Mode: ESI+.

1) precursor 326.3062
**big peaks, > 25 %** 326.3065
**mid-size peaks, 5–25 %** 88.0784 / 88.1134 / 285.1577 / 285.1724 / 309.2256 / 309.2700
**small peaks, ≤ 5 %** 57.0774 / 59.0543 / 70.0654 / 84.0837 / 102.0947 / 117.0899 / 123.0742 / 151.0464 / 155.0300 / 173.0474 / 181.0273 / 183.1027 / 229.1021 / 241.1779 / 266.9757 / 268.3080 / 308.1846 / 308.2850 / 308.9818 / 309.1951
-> Best ion formula, uncertain: C20H40NO2+. A better scan would help confirm this. Elutes at 3.1 min.

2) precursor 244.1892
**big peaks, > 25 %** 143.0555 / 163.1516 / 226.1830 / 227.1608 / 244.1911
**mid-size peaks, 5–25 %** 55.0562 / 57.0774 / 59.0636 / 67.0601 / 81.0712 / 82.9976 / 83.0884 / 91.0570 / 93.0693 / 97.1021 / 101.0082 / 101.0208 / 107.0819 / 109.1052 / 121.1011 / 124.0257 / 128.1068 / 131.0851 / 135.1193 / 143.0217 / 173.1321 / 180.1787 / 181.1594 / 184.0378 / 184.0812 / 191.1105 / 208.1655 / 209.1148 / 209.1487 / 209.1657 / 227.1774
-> Ion formula C13H26NO3+; adduct and structure open. A better scan would help confirm this. Some main peaks are unassigned, so the spectrum may be mixed. Elutes at 3.1 min.

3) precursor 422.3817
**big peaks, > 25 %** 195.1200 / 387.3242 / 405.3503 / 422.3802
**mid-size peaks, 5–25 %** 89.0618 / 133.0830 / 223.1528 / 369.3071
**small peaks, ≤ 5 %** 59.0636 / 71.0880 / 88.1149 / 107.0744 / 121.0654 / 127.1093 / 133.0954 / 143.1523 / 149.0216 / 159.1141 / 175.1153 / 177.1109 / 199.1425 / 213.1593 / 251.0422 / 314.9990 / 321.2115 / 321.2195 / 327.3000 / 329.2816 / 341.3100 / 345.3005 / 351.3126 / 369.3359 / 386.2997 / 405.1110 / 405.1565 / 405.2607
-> Best ion formula, uncertain: C23H52NO5+. A better scan would help confirm this. Elutes at 3.1 min.

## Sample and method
Source: Homo sapiens
Sample metadata: dose: 200 uM; medium: delipidated serum DMEM; time: 24 hours; method: positive mode QTOF; treatment: BSA-oleic acid; material: cells; genotype: empty vector; strain: HuH-7_Lok
Study: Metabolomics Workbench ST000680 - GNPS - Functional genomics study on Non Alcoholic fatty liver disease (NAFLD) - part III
